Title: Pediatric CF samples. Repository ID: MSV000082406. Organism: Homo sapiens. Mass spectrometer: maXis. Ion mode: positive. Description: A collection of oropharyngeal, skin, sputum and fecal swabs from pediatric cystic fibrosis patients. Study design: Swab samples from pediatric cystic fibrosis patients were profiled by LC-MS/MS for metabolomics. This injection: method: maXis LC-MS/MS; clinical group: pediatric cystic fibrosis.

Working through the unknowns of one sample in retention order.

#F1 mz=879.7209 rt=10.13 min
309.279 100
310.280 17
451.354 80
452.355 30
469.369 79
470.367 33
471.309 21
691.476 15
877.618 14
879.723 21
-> Ion formula probably C58H96NaO4+. This scan alone may not settle the call.
Peak assignments: 309.279 C20H37O2+; 469.369 C31H49O3+; 879.723 C58H96NaO4+ (precursor)

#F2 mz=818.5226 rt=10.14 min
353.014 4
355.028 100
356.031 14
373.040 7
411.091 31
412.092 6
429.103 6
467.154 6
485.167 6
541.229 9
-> Ion formula probably C42H76NO14+. This ion alone may not settle the call.
Peak assignments: 353.014 C14H9O11+; 355.028 C14H11O11+; 373.040 C14H13O12+; 411.091 C18H19O11+; 429.103 C18H21O12+

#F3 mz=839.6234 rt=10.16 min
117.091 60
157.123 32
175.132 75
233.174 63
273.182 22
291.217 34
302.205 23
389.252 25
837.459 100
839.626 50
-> Low-mass fragments fit 157.123 C9H17O2+. Formula: undetermined. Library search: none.

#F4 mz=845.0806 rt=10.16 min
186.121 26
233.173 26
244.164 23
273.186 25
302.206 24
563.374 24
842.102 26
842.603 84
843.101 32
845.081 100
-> Formula: undetermined. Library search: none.

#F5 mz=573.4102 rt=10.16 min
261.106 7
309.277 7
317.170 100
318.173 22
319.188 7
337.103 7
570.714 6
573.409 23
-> Likely formula C33H58O6 ([M+Na]+, ion C33H58NaO6+).
Peak assignments: 309.277 C20H37O2+; 317.170 C17H26NaO4+; 319.188 C17H28NaO4+; 573.409 C33H58NaO6+ (precursor)

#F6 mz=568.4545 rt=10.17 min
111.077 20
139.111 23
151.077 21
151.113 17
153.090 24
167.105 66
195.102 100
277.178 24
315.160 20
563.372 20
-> Ion formula probably C33H62NO6+.

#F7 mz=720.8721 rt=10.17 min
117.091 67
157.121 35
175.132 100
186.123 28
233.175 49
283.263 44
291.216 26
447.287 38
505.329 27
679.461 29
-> Low-mass fragments fit 117.091 C6H13O2+. Formula: undetermined. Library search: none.

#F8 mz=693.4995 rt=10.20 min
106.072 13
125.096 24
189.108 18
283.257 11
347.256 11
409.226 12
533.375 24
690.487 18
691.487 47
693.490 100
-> Low-mass fragments fit 125.096 C8H13O+. Formula: undetermined. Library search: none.

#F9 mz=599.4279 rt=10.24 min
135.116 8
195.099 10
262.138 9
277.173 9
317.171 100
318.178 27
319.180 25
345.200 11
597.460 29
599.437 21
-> Ion formula probably C35H60NaO6+.
Peak assignments: 135.116 C10H15+; 195.099 C9H16NaO3+; 317.171 C17H26NaO4+; 318.178 C17H27NaO4+•

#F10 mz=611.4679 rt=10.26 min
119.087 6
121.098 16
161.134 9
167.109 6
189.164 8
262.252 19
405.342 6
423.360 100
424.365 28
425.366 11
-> Ion formula probably C39H63O5+. This scan alone may not settle the call.
Peak assignments: 189.164 C14H21+; 423.360 C30H47O+

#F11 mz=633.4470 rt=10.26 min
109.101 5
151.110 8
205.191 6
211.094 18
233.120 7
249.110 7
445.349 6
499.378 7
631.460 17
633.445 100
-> Ion formula probably C39H62NaO5+. This ion alone may not settle the call.

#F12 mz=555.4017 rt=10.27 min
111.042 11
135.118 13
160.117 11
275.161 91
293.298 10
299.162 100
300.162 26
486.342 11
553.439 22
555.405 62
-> Formula: undetermined. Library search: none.

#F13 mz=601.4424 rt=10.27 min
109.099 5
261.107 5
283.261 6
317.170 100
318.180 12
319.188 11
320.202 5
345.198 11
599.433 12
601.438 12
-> Ion formula probably C37H61O6+. This scan alone may not settle the call. Much of the strong signal is not assigned to this ion.

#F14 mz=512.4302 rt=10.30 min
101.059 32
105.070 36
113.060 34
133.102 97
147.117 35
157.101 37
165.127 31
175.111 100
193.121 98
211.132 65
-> Likely formula C30H54O5 ([M+NH4]+, ion C30H58NO5+).
Peak assignments: 101.059 C5H9O2+; 105.070 C8H9+; 113.060 C6H9O2+; 147.117 C11H15+; 157.101 C12H13+; 165.127 C11H17O+; 175.111 C12H15O+; 193.121 C12H17O2+; 211.132 C12H19O3+

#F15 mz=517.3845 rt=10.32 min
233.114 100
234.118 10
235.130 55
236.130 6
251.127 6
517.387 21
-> Likely formula C30H54O5 ([M+Na]+, ion C30H54NaO5+).
Peak assignments: 233.114 C12H18NaO3+; 235.130 C12H20NaO3+; 251.127 C14H19O4+

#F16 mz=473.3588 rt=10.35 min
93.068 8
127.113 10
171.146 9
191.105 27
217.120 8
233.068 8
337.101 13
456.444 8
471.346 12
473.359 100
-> Ion formula probably C28H50NaO4+. This ion alone may not settle the call.

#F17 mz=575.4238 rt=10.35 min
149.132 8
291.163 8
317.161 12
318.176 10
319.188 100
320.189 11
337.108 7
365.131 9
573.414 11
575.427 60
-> Ion formula probably C33H60NaO6+. This scan alone may not settle the call.
Peak assignments: 149.132 C11H17+; 319.188 C17H28NaO4+; 575.427 C33H60NaO6+ (precursor)

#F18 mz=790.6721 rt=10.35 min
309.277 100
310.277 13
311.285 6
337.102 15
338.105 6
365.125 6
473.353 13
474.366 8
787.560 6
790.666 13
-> Likely formula C45H88O9 ([M+NH4]+, ion C45H92NO9+). This scan alone may not settle the call.
Possible structures for C45H88O9 [M+NH4]+ (probability): CCCCCCCCC=CCCCCCCCC(=O)OCCOCCOCCOCCOCCOCCOCCOCCCCCCCCCCCCC (in silico): 15%; something else: 85%
Peak assignments: 309.277 C20H37O2+; 790.666 C45H92NO9+ (precursor)

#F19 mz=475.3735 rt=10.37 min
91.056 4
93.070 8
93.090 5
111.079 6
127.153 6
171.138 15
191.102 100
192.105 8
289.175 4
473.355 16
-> Low-mass fragments fit 171.138 C10H19O2+, 93.070 C7H9+. Ranked ion formulas (unconfirmed): C25H51N2O6+ 0.11. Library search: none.

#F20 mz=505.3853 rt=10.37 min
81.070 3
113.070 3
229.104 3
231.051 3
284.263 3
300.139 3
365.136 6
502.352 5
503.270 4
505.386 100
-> Ion formula probably C31H53O5+. This scan alone may not settle the call.

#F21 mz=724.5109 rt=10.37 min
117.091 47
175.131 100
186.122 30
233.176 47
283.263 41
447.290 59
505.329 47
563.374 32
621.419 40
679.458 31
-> Low-mass fragments fit 117.091 C6H13O2+. Formula: undetermined. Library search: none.

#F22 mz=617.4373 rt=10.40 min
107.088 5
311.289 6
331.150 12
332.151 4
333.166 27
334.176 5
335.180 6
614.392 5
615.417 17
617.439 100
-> Ion formula probably C35H62NaO7+.

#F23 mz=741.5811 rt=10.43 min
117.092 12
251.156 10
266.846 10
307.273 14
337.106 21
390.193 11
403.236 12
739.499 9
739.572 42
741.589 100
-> Ion formula probably C40H83N2NaO6P+. This ion alone may not settle the call.

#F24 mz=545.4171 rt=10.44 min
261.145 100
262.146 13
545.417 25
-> Ion formula probably C32H58NaO5+.
Peak assignments: 261.145 C14H22NaO3+; 545.417 C32H58NaO5+ (precursor)

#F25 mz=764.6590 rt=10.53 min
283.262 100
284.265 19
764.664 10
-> [M+NH4]+ of C43H86O9; a weak lead is CCCCCCCCCCCCCCCC(=O)OCCOCCOCCOCCOCCOCCOCCOCCCCCCCCCCCCC or something close to it.
Possible structures for C43H86O9 [M+NH4]+ (probability): CCCCCCCCCCCCCCCC(=O)OCCOCCOCCOCCOCCOCCOCCOCCCCCCCCCCCCC: 52%; something else: 48%
Peak assignments: 283.262 C18H35O2+; 764.664 C43H90NO9+ (precursor)

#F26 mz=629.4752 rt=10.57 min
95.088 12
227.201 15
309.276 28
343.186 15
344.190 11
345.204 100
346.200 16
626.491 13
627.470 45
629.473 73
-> Formula: undetermined. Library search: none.

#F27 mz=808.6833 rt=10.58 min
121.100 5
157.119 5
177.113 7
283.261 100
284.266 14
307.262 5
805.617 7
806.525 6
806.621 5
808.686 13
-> [M+NH4]+ of C45H90O10; a weak lead is CCCCCCCCCCCCCCCC(=O)OCCOCCOCCOCCOCCOCCOCCOCCOCCCCCCCCCCCCC or something close to it. This scan alone may not settle the call.
Possible structures for C45H90O10 [M+NH4]+ (probability): CCCCCCCCCCCCCCCC(=O)OCCOCCOCCOCCOCCOCCOCCOCCOCCCCCCCCCCCCC: 70%; something else: 30%
Peak assignments: 121.100 C9H13+; 283.261 C18H35O2+; 307.262 C20H35O2+; 808.686 C45H94NO10+ (precursor)

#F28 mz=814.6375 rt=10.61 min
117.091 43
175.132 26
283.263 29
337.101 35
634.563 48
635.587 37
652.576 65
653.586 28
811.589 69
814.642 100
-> Ion formula probably C46H88NO10+. This scan alone may not settle the call.
Peak assignments: 117.091 C6H13O2+; 175.132 C9H19O3+; 283.263 C18H35O2+; 634.563 C44H74O2+•; 652.576 C44H76O3+•; 653.586 C44H77O3+; 814.642 C46H88NO10+ (precursor)

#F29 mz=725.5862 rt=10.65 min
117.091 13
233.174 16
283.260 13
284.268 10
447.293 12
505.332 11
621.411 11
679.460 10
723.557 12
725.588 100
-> Low-mass fragments fit 117.091 C6H13O2+. Formula: undetermined. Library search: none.

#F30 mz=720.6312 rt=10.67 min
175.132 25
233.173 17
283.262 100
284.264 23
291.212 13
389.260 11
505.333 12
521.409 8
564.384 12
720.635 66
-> [M+NH4]+ of C41H82O8; a weak lead is CCCCCCCCCCCCCCCC(=O)OCCOCCOCCOCCOCCOCCOCCCCCCCCCCCCC or something close to it. This scan alone may not settle the call.
Possible structures for C41H82O8 [M+NH4]+ (probability): CCCCCCCCCCCCCCCC(=O)OCCOCCOCCOCCOCCOCCOCCCCCCCCCCCCC: 52%; something else: 48%
Peak assignments: 175.132 C9H19O3+; 233.173 C12H25O4+; 283.262 C18H35O2+; 720.635 C41H86NO8+ (precursor)

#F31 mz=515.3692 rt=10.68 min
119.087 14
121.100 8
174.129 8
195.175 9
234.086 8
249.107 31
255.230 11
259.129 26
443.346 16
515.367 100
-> Ion formula probably C30H52NaO5+. This scan alone may not settle the call.

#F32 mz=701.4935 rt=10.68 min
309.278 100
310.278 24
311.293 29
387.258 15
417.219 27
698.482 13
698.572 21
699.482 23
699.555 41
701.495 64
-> Ion formula probably C42H69O8+. This scan alone may not settle the call.

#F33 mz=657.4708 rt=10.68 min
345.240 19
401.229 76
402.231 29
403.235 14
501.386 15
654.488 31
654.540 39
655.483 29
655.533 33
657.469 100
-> Ion formula probably C40H65O7+. This scan alone may not settle the call.

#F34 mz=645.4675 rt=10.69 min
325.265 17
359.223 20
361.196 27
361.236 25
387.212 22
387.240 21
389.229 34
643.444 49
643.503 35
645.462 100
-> Formula: undetermined. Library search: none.
